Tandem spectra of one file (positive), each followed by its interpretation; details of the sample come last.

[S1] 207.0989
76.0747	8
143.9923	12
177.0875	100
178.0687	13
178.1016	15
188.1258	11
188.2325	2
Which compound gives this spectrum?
Mass differences fit CH2O to 177.0875. Fragments with one fitting formula: 76.0747 C3H10NO+. Elutes at 3.9 min.

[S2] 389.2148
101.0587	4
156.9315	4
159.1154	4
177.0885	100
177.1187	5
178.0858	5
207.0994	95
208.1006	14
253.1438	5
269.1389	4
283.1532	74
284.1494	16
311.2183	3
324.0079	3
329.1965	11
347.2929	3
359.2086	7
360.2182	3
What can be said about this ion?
Ion C15H29N6O6+, likely [M+H]+ of C15H28N6O6; structure open. Elutes at 4.0 min.
Chance of each structure for C15H28N6O6 [M+H]+: COCN(COC)c1nc(N(COC)COC)nc(N2COC(C)OC2)n1: 0.09; COCN(CC=O)c1nc(N(COC)COC)nc(N(COC)COC)n1: 0.06; something else: 0.85
Annotated peaks: 283.1532 = C13H21N3O4+•; 207.0994 = C8H11N6O+; 178.0858 = C10H12NO2+; 177.0885 = C7H9N6+

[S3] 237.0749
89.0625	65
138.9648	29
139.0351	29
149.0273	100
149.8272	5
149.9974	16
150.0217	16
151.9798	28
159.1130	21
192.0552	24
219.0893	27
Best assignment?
The ion is C12H13O5+. This scan alone may not settle the call. Some main peaks are unassigned, so the spectrum may be mixed. Elutes at 3.5 min.

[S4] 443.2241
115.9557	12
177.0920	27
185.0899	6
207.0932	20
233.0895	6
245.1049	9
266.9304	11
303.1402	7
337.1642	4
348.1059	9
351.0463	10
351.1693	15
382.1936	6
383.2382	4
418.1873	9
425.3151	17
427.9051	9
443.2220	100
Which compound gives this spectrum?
Best ion formula, uncertain: C16H32N6NaO7+. This scan alone may not settle the call. Elutes at 4.1 min.

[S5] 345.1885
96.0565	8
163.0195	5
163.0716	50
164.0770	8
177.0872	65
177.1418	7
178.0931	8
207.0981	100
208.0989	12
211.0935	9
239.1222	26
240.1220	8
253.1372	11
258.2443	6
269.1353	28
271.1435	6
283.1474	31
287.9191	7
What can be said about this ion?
Unassigned. Elutes at 3.4 min.

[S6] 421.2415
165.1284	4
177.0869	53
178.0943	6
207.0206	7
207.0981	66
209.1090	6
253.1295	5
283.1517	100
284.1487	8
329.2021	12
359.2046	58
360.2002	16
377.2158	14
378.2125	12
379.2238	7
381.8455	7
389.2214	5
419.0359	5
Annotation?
[M+H]+ of C16H32N6O7, probably COCOCN(COC)c1nc(N(COC)COC)nc(N(COC)COC)n1. Likely class: Organonitrogen compounds. Elutes at 4.1 min.
Chance of each structure for C16H32N6O7 [M+H]+: COCOCN(COC)c1nc(N(COC)COC)nc(N(COC)COC)n1: 0.71; something else: 0.29
Annotated peaks: 377.2158 = C14H29N6O6+; 360.2002 = C15H28N4O6+•; 359.2046 = C14H27N6O5+ from *CN(COC)c1nc(N(COC)COC)nc(N(COC)COC)n1; 329.2021 = C11H29N4O7+; 253.1295 = C10H21O7+; 165.1284 = C11H17O+

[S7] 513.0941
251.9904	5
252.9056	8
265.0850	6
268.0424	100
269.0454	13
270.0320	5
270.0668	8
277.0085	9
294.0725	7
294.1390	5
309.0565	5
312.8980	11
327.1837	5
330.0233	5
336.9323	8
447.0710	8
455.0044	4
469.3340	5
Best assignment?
Tentatively 4-(2-acetamidoethyl)benzenesulfonyl fluoride, CC(=O)NCCc1ccc(S(=O)(=O)F)cc1 (C10H12FNO3S, [2M+Na]+). Another ion of the same compound would help confirm this. Elutes at 3.6 min.

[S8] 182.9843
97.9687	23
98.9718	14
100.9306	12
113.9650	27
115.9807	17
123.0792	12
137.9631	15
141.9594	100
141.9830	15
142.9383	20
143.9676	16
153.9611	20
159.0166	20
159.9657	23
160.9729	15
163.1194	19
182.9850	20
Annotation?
Likely inorganic or metal-containing ion. This scan alone may not settle the call. Elutes at 3.7 min.

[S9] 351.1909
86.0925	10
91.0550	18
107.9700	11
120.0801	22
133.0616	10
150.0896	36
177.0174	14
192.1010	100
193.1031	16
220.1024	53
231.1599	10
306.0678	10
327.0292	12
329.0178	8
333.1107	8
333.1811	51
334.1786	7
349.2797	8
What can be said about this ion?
Ion C18H27N2O5+, likely [M+H]+ of C18H26N2O5; structure open. This scan alone may not settle the call. Elutes at 3.5 min.
Chance of each structure for C18H26N2O5 [M+H]+: CC(C)CC(NC(=O)C(Cc1ccccc1)NCCC(=O)O)C(=O)O: 0.04; CC(=O)NC(Cc1ccccc1)C(O)C(=O)NC(CC(C)C)C(=O)O (in silico): 0.04; COc1ccc(CC(NC(C)=O)C(=O)NC(CC(C)C)C(=O)O)cc1: 0.03; something else: 0.89
Annotated peaks: 333.1811 = C18H25N2O4+; 231.1599 = C12H23O4+; 192.1010 = C11H14NO2+; 177.0174 = C9H5O4+; 133.0616 = C4H9N2O3+; 120.0801 = C8H10N+; 91.0550 = C7H7+

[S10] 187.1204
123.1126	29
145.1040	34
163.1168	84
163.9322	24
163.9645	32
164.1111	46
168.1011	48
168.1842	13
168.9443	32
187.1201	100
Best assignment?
Best ion formula, uncertain: C10H16N2Na+. Another ion of the same compound would help confirm this. Some main peaks are unassigned, so the spectrum may be mixed. Elutes at 4.2 min.

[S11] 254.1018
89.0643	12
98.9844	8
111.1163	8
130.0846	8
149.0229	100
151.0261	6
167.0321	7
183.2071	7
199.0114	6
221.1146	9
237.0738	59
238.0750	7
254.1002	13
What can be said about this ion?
Best ion formula, uncertain: C12H16NO5+. This scan alone may not settle the call. Elutes at 3.5 min.
Annotated peaks: 254.1002 = precursor; 149.0229 = C8H5O3+

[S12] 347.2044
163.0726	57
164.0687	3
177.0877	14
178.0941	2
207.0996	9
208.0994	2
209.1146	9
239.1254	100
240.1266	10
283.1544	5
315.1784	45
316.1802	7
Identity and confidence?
Tentatively COCNc1nc(N(COC)COC)nc(N(COC)COC)n1 (C13H26N6O5, [M+H]+). Likely class: Triazines. Elutes at 3.4 min.
Chance of each structure for C13H26N6O5 [M+H]+: COCNc1nc(N(COC)COC)nc(N(COC)COC)n1: 0.67; something else: 0.33
Annotated peaks: 315.1784 = C12H23N6O4+; 239.1254 = C11H17N3O3+•; 163.0726 = C6H7N6+

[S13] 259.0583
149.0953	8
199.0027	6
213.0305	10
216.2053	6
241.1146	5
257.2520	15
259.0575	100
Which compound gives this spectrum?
Best ion formula, uncertain: C12H12NaO5+. Another ion of the same compound would help confirm this. Elutes at 3.5 min.

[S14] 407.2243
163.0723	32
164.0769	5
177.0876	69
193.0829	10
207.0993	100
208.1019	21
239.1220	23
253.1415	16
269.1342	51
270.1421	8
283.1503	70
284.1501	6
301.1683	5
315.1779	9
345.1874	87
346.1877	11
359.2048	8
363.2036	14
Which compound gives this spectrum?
Best ion formula, uncertain: C15H31N6O7+. Elutes at 3.6 min.
Chance of each structure for C15H30N6O7 [M+H]+: COCOCN(COC)c1nc(N(CO)COC)nc(N(COC)COC)n1: 0.26; something else: 0.74
Annotated peaks: 359.2048 = C14H27N6O5+; 345.1874 = C13H25N6O5+; 315.1779 = C12H23N6O4+; 283.1503 = C10H23N2O7+; 269.1342 = C9H21N2O7+; 207.0993 = C8H11N6O+

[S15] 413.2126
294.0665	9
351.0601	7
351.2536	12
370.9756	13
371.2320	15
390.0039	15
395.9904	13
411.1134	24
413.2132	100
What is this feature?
Best ion formula, uncertain: C28H29O3+. Elutes at 4.0 min.

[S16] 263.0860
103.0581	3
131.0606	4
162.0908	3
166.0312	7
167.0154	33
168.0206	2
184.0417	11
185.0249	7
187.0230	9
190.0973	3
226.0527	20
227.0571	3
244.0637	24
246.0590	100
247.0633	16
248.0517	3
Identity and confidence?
[M+NH4]+ of C10H12FNO3S, probably 4-(2-acetamidoethyl)benzenesulfonyl fluoride, CC(=O)NCCc1ccc(S(=O)(=O)F)cc1. Likely class: Benzene and substituted derivatives. Elutes at 3.5 min.
Chance of each structure for C10H12FNO3S [M+NH4]+: 4-(2-acetamidoethyl)benzenesulfonyl fluoride, CC(=O)NCCc1ccc(S(=O)(=O)F)cc1: 0.74; something else: 0.26
Annotated peaks: 246.0590 = C10H13FNO3S+; 187.0230 = C8H8FO2S+ from *CCc1ccc(S(=O)(=O)F)cc1; 184.0417 = C8H10NO2S+; 167.0154 = C8H7O2S+; 166.0312 = C8H8NOS+

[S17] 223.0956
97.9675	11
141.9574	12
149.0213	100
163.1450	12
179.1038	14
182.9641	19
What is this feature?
The ion is C12H15O4+. This scan alone may not settle the call. Some main peaks are unassigned, so the spectrum may be mixed. Elutes at 4.2 min.

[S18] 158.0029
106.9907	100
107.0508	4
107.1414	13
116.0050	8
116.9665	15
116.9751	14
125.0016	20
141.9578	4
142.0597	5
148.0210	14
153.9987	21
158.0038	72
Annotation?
Likely inorganic or metal-containing ion. This scan alone may not settle the call. Elutes at 4.3 min.

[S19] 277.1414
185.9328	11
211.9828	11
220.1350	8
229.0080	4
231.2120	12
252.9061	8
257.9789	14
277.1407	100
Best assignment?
The ion is C14H22NaO4+. Another ion of the same compound would help confirm this. Elutes at 4.4 min.

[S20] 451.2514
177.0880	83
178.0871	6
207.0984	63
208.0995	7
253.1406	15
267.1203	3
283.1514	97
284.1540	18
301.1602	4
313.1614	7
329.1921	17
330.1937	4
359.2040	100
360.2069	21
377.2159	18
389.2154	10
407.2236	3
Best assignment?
Best ion formula, uncertain: C17H35N6O8+. Elutes at 4.2 min.
Chance of each structure for C17H34N6O8 [M+H]+: COCOCN(COC)c1nc(N(COC)COC)nc(N(COC)COCOC)n1: 0.17; something else: 0.83
Annotated peaks: 389.2154 = C15H29N6O6+; 377.2159 = C14H29N6O6+; 359.2040 = C14H27N6O5+; 313.1614 = C11H25N2O8+; 283.1514 = C10H23N2O7+; 253.1406 = C9H21N2O6+; 178.0871 = C10H12NO2+

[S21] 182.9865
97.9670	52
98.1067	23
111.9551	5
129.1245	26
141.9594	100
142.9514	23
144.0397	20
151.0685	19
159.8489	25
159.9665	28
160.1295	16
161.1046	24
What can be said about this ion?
Likely inorganic or metal-containing ion. This scan alone may not settle the call. Elutes at 4.0 min.

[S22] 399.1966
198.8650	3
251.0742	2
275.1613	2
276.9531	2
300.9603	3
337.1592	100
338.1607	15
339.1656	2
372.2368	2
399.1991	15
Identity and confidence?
[M+Na]+ of C14H28N6O6, probably COCN(CO)c1nc(N(COC)COC)nc(N(COC)COC)n1. Likely class: Organonitrogen compounds. Another ion of the same compound would help confirm this. Elutes at 3.4 min.

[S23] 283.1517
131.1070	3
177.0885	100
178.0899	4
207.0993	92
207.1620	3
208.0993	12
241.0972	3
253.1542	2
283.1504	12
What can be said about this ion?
Best ion formula, uncertain: C11H19N6O3+. May be an in-source fragment. Elutes at 3.9 min.
Annotated peaks: 283.1504 = precursor; 207.0993 = C8H11N6O+; 177.0885 = C7H9N6+

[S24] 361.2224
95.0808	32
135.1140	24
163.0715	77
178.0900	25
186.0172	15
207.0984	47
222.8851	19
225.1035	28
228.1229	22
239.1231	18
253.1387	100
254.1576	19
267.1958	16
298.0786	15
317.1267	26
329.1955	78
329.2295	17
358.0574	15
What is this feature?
Best ion formula, uncertain: C14H29N6O5+. This scan alone may not settle the call. Elutes at 3.7 min.

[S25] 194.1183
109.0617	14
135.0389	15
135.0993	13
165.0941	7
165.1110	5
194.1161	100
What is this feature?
The ion is C11H16NO2+. Elutes at 3.9 min.

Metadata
Sample origin: Homo sapiens
Acquired on: maXis
Material: saliva
Clinical group: healthy, caries free
Method: C18 reverse phase, ESI positive, maXis
Extract: methanol-water (4:1)
Dentition stage: Mixed
Title: Children Saliva
